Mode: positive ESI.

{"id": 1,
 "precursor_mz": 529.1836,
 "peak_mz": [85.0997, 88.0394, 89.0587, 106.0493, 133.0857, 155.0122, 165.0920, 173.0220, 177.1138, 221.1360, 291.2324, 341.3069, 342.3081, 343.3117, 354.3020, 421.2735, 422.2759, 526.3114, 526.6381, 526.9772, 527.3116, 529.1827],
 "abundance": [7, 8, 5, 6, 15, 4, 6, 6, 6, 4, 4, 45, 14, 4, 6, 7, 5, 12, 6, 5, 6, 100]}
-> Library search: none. No confident formula. Fragments with one fitting formula: 106.0493 C3H8NO3+, 88.0394 C3H6NO2+. RT = 376 s

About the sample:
Organism: Homo sapiens
Instrument: maXis
Preparation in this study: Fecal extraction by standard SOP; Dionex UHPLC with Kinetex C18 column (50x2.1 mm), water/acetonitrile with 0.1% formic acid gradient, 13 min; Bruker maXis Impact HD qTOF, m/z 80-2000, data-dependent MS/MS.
Material: feces
Study: Danone fermentation study
MassIVE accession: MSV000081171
